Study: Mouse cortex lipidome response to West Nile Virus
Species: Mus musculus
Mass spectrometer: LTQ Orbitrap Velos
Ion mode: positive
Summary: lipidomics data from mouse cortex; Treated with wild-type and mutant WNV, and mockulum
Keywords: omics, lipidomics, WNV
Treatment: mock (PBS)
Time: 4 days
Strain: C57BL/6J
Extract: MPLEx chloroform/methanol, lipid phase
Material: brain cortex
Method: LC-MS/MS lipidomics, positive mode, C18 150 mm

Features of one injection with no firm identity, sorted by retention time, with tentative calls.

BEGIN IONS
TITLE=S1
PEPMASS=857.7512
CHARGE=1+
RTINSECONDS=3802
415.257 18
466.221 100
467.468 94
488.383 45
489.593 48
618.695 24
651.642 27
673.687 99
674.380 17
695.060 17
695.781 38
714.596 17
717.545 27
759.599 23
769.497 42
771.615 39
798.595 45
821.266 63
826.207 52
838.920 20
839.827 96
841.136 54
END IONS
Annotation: Best ion formula, uncertain: C50H101N2O8+. This scan alone may not settle the call.

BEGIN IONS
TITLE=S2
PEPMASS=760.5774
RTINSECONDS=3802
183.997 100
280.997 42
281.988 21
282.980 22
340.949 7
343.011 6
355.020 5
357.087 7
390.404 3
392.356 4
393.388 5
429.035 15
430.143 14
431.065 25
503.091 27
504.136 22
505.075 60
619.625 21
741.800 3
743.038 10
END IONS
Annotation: Best ion formula, uncertain: C42H83NO8P+. This scan alone may not settle the call. Some main peaks are unassigned, so the spectrum may be mixed.

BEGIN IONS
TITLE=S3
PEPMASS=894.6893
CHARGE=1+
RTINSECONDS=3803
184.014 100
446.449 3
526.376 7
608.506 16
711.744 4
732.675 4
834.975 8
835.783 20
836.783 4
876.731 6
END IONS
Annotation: Best ion formula, uncertain: C52H97NO8P+. This scan alone may not settle the call.

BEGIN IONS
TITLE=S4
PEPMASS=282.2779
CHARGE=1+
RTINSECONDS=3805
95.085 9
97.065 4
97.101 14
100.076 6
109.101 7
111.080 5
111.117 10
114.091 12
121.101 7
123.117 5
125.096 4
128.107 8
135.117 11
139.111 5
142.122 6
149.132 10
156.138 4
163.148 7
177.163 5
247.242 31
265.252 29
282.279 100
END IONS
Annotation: Neutral losses: NH3 to 265.252, H2O + NH3 to 247.242. A weak lead: FA 18:1 amide, C18H35NO, [M+H]+.

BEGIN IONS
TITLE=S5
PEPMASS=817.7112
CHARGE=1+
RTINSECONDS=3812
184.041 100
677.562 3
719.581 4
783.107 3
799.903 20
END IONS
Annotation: Best ion formula, uncertain: C47H98N2O6P+. This scan alone may not settle the call.

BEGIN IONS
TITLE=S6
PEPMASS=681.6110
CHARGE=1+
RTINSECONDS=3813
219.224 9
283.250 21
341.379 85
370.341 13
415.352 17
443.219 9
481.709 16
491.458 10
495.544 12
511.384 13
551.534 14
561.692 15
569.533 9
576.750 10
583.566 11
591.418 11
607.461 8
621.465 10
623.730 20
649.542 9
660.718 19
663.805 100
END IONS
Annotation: Best ion formula, uncertain: C41H81N2O5+. This scan alone may not settle the call.

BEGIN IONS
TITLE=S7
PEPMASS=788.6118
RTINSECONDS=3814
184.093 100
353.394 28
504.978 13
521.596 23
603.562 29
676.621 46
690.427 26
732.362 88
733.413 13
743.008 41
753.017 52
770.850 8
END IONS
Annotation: Best ion formula, uncertain: C44H87NO8P+. This scan alone may not settle the call.

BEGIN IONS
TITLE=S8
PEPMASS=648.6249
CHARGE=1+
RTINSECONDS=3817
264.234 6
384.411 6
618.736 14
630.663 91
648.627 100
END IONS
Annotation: The ion is C42H82NO3+. This scan alone may not settle the call.

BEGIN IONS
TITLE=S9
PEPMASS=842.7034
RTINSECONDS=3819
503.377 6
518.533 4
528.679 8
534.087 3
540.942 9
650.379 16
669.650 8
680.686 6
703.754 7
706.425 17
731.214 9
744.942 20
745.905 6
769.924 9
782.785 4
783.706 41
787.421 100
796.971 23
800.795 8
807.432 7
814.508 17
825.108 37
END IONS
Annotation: Best ion formula, uncertain: C49H96NO9+. This ion alone may not settle the call.

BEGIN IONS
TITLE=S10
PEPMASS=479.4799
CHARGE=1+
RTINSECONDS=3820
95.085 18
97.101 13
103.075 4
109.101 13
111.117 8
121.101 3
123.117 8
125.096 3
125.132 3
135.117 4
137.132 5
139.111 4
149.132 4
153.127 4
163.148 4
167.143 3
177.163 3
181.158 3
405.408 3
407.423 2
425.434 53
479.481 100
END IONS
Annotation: Best ion formula, uncertain: C32H63O2+.

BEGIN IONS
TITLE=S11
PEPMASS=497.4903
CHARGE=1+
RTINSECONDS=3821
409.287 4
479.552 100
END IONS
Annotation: Best ion formula, uncertain: C32H65O3+. This scan alone may not settle the call. Some main peaks are unassigned, so the spectrum may be mixed.

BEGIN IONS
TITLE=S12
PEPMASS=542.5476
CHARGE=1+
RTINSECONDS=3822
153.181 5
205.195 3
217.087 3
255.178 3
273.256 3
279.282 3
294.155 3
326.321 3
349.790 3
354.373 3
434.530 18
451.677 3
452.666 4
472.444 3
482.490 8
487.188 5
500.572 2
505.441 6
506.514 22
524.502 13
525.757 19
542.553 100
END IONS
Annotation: Best ion formula, uncertain: C34H72NO3+. This scan alone may not settle the call.

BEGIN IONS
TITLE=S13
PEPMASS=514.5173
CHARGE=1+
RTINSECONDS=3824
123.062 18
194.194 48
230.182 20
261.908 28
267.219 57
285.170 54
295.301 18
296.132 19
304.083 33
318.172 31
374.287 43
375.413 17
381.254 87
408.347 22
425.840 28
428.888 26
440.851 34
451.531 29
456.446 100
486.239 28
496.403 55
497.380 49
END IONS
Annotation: Best ion formula, uncertain: C32H68NO3+. This scan alone may not settle the call. Some main peaks are unassigned, so the spectrum may be mixed.

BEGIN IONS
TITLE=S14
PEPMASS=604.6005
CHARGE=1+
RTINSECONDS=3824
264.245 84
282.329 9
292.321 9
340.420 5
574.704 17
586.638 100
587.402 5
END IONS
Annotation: The ion is C40H78NO2+. This scan alone may not settle the call. Some main peaks are unassigned, so the spectrum may be mixed.

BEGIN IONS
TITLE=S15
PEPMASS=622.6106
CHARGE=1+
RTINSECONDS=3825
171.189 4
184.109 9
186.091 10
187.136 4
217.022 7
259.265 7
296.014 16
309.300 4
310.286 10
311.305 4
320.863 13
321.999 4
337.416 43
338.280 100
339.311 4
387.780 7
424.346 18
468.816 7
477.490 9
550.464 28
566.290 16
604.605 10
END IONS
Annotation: Best ion formula, uncertain: C40H80NO3+.

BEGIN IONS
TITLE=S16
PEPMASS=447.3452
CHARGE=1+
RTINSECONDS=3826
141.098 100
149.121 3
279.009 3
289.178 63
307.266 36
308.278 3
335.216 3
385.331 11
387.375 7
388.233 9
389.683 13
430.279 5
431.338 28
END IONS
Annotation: Best ion formula, uncertain: C28H47O4+.

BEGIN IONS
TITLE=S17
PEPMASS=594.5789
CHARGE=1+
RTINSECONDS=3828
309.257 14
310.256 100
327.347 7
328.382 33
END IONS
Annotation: Best ion formula, uncertain: C38H76NO3+. This scan alone may not settle the call.

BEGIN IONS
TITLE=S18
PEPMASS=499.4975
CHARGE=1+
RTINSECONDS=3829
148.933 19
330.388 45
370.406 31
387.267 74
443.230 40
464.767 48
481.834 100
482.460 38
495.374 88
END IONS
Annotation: Best ion formula, uncertain: C32H65O3+. What was isolated is the M+2 isotope of that ion.

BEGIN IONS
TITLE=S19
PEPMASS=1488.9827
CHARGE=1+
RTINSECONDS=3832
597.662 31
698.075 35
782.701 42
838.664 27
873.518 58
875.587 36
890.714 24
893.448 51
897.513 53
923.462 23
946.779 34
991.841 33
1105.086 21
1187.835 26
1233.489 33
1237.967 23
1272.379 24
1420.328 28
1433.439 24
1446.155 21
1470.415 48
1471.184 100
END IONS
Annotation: Best ion formula, uncertain: C83H144NO17P2+. Some main peaks are unassigned, so the spectrum may be mixed.

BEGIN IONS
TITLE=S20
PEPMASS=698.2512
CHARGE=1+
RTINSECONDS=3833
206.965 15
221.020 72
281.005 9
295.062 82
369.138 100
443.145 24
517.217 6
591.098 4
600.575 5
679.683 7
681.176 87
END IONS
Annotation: Likely siloxane background ion. This scan alone may not settle the call.

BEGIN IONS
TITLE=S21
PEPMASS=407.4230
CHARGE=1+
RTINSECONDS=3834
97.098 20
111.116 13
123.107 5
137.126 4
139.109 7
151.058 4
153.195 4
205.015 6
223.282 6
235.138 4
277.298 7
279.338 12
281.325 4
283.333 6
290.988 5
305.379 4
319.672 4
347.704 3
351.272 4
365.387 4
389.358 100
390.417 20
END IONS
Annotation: The ion is C28H55O+. This scan alone may not settle the call. Some main peaks are unassigned, so the spectrum may be mixed.

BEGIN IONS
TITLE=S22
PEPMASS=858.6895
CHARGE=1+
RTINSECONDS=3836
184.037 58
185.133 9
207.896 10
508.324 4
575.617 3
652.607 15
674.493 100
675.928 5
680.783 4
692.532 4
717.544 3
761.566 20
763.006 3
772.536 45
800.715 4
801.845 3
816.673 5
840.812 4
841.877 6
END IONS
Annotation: Best ion formula, uncertain: C49H97NO8P+. This scan alone may not settle the call.
